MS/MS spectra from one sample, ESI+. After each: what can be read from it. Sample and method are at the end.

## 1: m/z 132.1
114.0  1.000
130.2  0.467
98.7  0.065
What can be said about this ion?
Tentative composition C6H14NO2+. A better scan would help confirm this. RT 57 s.

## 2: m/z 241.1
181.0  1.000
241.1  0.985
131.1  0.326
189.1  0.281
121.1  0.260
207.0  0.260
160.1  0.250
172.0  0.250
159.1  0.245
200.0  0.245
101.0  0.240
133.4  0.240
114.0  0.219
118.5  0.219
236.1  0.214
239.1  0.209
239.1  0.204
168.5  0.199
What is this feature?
Tentative composition C9H14NaO6+. A better scan would help confirm this. RT 188 s.

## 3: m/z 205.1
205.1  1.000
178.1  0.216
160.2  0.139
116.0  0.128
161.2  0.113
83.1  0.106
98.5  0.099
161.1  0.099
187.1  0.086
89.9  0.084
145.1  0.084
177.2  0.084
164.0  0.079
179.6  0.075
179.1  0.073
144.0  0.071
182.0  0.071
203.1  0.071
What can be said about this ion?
Tentative composition C10H18N2NaO+. This spectrum alone may not be enough to confirm it. RT 195 s.

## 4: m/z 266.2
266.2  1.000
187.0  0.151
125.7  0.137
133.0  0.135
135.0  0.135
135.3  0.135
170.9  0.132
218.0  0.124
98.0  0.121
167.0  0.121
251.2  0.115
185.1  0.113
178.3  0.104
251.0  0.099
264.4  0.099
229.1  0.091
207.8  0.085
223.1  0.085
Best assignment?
Tentative composition C13H25NNaO3+. This ion alone may not settle the call. RT 254 s.

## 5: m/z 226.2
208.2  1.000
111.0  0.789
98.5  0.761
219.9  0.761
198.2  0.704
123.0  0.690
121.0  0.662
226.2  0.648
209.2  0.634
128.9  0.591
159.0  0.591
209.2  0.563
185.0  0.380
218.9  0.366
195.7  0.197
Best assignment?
Tentative composition C13H24NO2+. This ion alone may not settle the call. RT 254 s.

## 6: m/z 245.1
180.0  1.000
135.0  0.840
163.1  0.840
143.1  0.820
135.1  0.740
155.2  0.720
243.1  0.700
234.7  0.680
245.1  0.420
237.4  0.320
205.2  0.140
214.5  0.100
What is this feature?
Composition C12H14NaO4+; not identified further. This ion alone may not settle the call. RT 290 s.

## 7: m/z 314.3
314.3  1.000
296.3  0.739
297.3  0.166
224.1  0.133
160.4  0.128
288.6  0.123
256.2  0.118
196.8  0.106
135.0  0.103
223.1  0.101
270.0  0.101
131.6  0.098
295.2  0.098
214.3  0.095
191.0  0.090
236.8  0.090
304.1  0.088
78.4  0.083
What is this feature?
Tentative composition C19H40NO2+. A better scan would help confirm this. RT 346 s.

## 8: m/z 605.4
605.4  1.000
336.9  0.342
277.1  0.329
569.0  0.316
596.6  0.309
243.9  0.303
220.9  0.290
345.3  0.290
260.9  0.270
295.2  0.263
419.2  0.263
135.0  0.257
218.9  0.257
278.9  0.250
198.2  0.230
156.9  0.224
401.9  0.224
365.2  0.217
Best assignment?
Tentative composition C30H62NaO10+. This ion alone may not settle the call. RT 407 s.

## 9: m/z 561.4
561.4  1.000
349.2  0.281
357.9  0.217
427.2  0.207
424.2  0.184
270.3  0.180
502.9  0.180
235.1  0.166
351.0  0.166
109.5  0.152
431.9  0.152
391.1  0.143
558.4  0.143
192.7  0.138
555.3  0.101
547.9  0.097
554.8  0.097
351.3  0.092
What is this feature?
Tentative composition C28H58NaO9+. This ion alone may not settle the call. RT 409 s.

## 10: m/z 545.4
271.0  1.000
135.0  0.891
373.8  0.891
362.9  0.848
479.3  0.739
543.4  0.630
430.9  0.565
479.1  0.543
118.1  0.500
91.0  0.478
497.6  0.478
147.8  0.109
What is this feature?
Tentative composition C28H58NaO8+. This ion alone may not settle the call. RT 452 s.

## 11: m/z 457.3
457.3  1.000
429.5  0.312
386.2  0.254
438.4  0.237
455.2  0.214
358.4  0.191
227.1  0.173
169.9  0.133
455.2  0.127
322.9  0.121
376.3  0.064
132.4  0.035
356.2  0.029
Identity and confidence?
Tentative composition C24H50NaO6+. This ion alone may not settle the call. RT 453 s.

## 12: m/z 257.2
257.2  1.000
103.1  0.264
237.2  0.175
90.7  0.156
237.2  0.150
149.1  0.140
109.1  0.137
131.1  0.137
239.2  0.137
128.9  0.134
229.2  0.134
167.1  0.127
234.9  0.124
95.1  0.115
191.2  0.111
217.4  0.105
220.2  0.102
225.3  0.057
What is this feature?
Tentative composition C16H33O2+. This ion alone may not settle the call. RT 470 s.

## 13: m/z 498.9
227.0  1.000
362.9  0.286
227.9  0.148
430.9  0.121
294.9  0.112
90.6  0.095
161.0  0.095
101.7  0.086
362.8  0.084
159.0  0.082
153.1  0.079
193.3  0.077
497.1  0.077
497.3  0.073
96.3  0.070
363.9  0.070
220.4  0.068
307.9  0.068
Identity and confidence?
Reads as inorganic or metal-containing ion. A better scan would help confirm this. (p = 0.51). RT 545 s.

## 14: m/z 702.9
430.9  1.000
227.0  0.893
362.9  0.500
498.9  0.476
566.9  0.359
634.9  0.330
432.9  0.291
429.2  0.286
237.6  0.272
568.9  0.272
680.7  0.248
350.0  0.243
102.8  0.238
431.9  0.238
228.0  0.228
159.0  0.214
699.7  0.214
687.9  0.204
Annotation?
Likely salt cluster ion: C10H6O16F6Na9+. A better scan would help confirm this. (p = 0.89). RT 561 s.

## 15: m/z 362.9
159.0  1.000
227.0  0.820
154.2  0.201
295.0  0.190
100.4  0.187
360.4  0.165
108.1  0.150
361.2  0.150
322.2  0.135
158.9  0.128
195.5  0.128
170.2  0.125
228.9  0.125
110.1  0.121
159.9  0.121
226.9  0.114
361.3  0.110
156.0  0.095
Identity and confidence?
Reads as inorganic or metal-containing ion. A better scan would help confirm this. (p = 0.71). RT 577 s.

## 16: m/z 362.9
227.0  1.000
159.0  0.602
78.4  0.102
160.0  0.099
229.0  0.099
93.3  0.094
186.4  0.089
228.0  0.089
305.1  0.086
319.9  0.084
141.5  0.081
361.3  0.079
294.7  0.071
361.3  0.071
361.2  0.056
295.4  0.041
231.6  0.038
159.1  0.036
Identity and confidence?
Reads as inorganic or metal-containing ion. A better scan would help confirm this. (p = 0.53). RT 589 s.

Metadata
Source: Homo sapiens
Instrument: maXis
Preparation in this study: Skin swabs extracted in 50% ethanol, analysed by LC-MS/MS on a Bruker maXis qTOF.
Sample metadata: time: day 2; material: facial skin swab
Data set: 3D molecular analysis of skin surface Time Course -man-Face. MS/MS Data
